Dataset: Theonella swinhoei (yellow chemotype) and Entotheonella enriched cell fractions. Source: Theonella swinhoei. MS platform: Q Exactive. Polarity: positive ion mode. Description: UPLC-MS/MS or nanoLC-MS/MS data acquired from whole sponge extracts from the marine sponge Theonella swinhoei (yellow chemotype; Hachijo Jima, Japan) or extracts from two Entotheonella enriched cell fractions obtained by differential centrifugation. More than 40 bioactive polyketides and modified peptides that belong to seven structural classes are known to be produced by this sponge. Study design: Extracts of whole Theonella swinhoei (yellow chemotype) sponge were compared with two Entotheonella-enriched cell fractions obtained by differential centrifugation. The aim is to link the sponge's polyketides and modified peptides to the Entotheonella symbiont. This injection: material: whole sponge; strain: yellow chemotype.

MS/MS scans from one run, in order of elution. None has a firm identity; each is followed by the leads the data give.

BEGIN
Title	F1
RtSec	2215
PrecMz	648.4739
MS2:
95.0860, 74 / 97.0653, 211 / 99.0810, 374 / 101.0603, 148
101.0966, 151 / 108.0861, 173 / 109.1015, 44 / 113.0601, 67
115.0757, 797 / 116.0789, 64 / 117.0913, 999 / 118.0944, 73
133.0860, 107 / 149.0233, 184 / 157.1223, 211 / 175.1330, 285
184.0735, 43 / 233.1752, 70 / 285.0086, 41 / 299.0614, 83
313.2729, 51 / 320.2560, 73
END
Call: Small ions: 117.0913 C6H13O2+, 115.0757 C6H11O2+, 113.0601 C6H9O2+, 101.0966 C6H13O+, 101.0603 C5H9O2+, 99.0810 C6H11O+, 97.0653 C6H9O+, 95.0860 C7H11+. No confident formula. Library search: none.

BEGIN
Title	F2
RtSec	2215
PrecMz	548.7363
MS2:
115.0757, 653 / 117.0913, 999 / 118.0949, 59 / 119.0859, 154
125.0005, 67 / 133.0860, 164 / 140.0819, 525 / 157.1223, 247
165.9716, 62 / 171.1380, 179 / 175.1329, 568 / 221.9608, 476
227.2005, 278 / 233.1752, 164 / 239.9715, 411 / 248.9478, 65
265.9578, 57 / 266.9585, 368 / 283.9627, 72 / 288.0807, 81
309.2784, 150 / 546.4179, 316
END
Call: Small ions: 119.0859 C9H11+, 117.0913 C6H13O2+, 115.0757 C6H11O2+. No confident formula. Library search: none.

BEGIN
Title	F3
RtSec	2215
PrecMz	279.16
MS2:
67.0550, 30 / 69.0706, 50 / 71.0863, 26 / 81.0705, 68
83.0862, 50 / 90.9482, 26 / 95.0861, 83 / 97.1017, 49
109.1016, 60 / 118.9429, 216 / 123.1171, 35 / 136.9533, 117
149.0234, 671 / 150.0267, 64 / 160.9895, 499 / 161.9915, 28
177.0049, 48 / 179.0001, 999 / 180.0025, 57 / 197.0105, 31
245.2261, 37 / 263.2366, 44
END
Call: Small ions: 109.1016 C8H13+, 95.0861 C7H11+, 83.0862 C6H11+, 81.0705 C6H9+, 69.0706 C5H9+. No confident formula. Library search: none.

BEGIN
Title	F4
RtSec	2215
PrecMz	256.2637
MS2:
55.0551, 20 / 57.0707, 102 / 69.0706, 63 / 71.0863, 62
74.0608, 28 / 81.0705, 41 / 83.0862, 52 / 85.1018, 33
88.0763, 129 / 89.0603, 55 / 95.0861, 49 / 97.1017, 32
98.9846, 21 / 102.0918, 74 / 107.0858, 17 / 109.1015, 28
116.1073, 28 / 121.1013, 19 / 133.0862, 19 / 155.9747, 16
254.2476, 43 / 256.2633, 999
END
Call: Small ions: 116.1073 C6H14NO+, 102.0918 C5H12NO+, 97.1017 C7H13+, 88.0763 C4H10NO+, 85.1018 C6H13+, 83.0862 C6H11+, 74.0608 C3H8NO+, 71.0863 C5H11+, 69.0706 C5H9+, 57.0707 C4H9+. No confident formula. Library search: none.

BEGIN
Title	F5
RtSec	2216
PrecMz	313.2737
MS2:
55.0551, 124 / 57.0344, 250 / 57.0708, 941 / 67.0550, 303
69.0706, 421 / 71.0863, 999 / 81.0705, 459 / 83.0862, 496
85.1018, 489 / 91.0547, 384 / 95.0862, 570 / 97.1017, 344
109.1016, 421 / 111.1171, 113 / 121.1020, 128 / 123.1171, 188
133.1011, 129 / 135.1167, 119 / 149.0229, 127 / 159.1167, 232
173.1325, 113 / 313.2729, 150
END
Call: Small ions: 123.1171 C9H15+, 111.1171 C8H15+, 109.1016 C8H13+, 97.1017 C7H13+, 95.0862 C7H11+, 91.0547 C7H7+, 85.1018 C6H13+, 83.0862 C6H11+, 81.0705 C6H9+, 71.0863 C5H11+, 69.0706 C5H9+, 67.0550 C5H7+. Commonly read as 91.0547 (benzyl or tropylium), though other structures fit. No confident formula. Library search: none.

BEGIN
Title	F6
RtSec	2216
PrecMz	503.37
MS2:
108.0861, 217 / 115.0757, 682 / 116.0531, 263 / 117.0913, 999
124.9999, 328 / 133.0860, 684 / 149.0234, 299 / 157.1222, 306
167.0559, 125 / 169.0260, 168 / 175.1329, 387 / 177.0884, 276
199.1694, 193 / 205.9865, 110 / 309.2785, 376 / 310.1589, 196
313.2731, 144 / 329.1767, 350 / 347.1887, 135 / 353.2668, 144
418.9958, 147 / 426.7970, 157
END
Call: Small ions: 117.0913 C6H13O2+, 115.0757 C6H11O2+. No confident formula. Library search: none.

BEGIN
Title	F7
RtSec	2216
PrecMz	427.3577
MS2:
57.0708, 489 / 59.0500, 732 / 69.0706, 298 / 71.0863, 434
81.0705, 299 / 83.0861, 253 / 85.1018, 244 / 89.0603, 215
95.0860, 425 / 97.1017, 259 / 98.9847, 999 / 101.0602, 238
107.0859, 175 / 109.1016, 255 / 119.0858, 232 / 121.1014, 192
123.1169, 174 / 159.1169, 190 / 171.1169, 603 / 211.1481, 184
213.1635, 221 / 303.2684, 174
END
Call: Small ions: 123.1169 C9H15+, 121.1014 C9H13+, 119.0858 C9H11+, 109.1016 C8H13+, 107.0859 C8H11+, 101.0602 C5H9O2+, 97.1017 C7H13+, 95.0860 C7H11+, 89.0603 C4H9O2+, 85.1018 C6H13+, 83.0861 C6H11+, 81.0705 C6H9+, 71.0863 C5H11+, 69.0706 C5H9+, 59.0500 C3H7O+. Commonly read as 89.0603 (polyethylene glycol unit), though other structures fit. No confident formula. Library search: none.

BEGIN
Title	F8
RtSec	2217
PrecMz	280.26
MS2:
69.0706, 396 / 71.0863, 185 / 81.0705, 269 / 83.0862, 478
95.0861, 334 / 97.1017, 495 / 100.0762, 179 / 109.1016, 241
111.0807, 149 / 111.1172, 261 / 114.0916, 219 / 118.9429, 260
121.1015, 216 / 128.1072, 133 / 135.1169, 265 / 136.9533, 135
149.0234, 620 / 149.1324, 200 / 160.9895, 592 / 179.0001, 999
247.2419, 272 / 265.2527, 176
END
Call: Small ions: 71.0863 C5H11+, 69.0706 C5H9+. No confident formula. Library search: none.

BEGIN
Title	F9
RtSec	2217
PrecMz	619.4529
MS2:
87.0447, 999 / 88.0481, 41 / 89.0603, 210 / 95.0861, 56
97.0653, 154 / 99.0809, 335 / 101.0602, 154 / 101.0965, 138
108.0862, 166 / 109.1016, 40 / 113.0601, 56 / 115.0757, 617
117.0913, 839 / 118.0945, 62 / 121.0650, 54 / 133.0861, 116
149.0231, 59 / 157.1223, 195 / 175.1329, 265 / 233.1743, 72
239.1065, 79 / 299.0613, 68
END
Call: Small ions: 121.0650 C8H9O+, 117.0913 C6H13O2+, 115.0757 C6H11O2+, 113.0601 C6H9O2+, 101.0965 C6H13O+, 101.0602 C5H9O2+, 99.0809 C6H11O+, 97.0653 C6H9O+, 95.0861 C7H11+, 89.0603 C4H9O2+, 87.0447 C4H7O2+. Commonly read as 89.0603 (polyethylene glycol unit), though other structures fit. No confident formula. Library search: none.

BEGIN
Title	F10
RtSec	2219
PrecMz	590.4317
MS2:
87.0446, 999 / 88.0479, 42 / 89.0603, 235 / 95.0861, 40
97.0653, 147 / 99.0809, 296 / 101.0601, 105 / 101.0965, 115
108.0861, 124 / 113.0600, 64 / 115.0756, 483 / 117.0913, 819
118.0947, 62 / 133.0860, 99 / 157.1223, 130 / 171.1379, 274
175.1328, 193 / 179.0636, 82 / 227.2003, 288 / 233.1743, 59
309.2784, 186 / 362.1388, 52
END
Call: Small ions: 117.0913 C6H13O2+, 115.0756 C6H11O2+, 113.0600 C6H9O2+, 101.0965 C6H13O+, 101.0601 C5H9O2+, 99.0809 C6H11O+, 97.0653 C6H9O+, 89.0603 C4H9O2+, 87.0446 C4H7O2+. Commonly read as 89.0603 (polyethylene glycol unit), though other structures fit. No confident formula. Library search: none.

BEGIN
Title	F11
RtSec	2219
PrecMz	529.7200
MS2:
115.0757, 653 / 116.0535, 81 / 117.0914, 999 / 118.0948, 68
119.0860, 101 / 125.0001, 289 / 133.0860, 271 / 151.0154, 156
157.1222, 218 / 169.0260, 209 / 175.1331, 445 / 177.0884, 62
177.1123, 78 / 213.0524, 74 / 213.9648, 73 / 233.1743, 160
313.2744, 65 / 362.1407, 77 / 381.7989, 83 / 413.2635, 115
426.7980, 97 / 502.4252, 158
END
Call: Small ions: 119.0860 C9H11+, 117.0914 C6H13O2+, 115.0757 C6H11O2+. No confident formula. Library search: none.

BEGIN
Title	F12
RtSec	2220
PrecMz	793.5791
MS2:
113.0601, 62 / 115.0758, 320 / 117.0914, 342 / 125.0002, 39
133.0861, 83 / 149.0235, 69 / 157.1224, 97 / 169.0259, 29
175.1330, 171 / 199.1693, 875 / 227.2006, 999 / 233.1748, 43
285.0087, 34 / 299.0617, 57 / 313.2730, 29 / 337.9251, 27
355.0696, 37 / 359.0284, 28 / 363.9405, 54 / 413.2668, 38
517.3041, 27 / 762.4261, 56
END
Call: Small ions: 117.0914 C6H13O2+, 115.0758 C6H11O2+, 113.0601 C6H9O2+. No confident formula. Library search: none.

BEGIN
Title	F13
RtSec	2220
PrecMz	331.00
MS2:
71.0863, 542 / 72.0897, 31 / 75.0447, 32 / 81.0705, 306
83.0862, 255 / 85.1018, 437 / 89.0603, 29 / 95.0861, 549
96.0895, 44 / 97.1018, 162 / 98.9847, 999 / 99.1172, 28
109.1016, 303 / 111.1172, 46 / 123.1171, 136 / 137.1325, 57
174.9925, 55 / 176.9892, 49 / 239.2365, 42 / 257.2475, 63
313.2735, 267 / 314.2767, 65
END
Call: Small ions: 123.1171 C9H15+, 109.1016 C8H13+, 97.1018 C7H13+, 95.0861 C7H11+, 85.1018 C6H13+, 83.0862 C6H11+, 81.0705 C6H9+, 71.0863 C5H11+. No confident formula. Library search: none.

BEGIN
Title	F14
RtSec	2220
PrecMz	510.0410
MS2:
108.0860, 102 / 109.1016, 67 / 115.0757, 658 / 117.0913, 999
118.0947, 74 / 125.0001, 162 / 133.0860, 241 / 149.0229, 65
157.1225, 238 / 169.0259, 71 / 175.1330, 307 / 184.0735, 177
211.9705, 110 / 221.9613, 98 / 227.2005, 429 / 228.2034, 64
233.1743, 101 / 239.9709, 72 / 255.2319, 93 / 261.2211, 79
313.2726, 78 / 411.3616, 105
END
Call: Small ions: 117.0913 C6H13O2+, 115.0757 C6H11O2+, 109.1016 C8H13+. No confident formula. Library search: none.

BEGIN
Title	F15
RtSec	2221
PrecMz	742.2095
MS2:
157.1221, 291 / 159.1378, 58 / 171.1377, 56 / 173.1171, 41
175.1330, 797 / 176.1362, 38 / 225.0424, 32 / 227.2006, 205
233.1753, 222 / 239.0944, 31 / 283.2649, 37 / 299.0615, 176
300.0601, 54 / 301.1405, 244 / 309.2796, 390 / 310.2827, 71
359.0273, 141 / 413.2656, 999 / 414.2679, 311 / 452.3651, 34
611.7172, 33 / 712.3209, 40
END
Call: No confident formula. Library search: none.

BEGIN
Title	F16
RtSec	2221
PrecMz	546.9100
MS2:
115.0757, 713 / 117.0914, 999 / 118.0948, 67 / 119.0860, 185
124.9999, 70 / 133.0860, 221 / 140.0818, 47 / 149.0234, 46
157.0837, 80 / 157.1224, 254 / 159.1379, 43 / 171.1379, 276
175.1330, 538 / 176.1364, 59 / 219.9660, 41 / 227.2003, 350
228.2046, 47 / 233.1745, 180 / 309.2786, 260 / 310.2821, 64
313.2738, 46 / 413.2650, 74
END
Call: Small ions: 119.0860 C9H11+, 117.0914 C6H13O2+, 115.0757 C6H11O2+. No confident formula. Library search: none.

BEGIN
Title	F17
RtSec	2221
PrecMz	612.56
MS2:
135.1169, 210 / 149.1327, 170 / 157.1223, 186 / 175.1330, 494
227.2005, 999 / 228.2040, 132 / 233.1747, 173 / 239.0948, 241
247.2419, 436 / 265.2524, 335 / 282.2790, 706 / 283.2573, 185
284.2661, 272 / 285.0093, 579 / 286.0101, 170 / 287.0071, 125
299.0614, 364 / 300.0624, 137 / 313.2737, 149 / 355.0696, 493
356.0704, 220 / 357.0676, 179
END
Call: Small ions: 149.1327 C11H17+. No confident formula. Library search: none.

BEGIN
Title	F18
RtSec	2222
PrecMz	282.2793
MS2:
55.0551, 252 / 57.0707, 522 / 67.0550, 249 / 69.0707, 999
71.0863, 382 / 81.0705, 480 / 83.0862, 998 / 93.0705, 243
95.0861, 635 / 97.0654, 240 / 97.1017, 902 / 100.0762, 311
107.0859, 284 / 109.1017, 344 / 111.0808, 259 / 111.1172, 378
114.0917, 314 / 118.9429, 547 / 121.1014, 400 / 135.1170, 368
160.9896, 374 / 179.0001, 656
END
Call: Small ions: 114.0917 C6H12NO+, 111.1172 C8H15+, 111.0808 C7H11O+, 109.1017 C8H13+, 100.0762 C5H10NO+, 97.1017 C7H13+, 97.0654 C6H9O+, 95.0861 C7H11+, 83.0862 C6H11+, 81.0705 C6H9+, 71.0863 C5H11+, 69.0707 C5H9+, 67.0550 C5H7+. No confident formula. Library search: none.

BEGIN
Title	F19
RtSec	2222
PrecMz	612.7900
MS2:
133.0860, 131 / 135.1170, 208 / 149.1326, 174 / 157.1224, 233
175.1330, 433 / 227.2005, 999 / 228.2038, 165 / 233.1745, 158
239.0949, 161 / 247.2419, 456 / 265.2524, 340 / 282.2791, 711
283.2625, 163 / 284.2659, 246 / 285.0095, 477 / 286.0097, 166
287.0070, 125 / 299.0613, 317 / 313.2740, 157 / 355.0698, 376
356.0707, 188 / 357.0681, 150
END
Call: Small ions: 135.1170 C10H15+. No confident formula. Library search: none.

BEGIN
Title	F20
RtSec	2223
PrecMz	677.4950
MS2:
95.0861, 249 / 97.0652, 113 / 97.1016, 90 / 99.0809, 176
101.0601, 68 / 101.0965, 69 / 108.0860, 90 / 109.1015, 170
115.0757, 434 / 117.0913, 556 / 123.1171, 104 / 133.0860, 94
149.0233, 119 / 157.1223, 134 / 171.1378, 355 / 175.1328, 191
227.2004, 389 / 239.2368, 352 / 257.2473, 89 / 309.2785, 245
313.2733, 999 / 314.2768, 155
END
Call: Small ions: 123.1171 C9H15+, 117.0913 C6H13O2+, 115.0757 C6H11O2+, 109.1015 C8H13+, 101.0965 C6H13O+, 101.0601 C5H9O2+, 99.0809 C6H11O+, 97.1016 C7H13+, 97.0652 C6H9O+, 95.0861 C7H11+. No confident formula. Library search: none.

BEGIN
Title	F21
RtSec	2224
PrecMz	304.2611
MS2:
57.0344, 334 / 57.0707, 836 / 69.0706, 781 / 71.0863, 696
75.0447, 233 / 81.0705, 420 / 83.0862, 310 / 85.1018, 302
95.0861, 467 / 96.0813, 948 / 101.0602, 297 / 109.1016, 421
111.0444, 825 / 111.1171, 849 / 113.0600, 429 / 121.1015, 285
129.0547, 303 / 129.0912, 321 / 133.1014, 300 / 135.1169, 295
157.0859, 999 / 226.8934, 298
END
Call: Small ions: 129.0912 C7H13O2+, 111.1171 C8H15+, 109.1016 C8H13+, 101.0602 C5H9O2+, 96.0813 C6H10N+, 95.0861 C7H11+, 85.1018 C6H13+, 83.0862 C6H11+, 81.0705 C6H9+, 75.0447 C3H7O2+, 71.0863 C5H11+, 69.0706 C5H9+. No confident formula. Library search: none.

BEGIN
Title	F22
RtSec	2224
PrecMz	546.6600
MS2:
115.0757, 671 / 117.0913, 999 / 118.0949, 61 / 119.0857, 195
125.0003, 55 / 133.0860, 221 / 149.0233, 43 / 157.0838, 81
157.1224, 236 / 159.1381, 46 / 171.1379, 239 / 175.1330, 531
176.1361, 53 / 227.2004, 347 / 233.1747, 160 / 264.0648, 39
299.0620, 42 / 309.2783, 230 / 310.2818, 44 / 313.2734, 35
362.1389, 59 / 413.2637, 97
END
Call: Small ions: 119.0857 C9H11+, 117.0913 C6H13O2+, 115.0757 C6H11O2+. No confident formula. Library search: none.
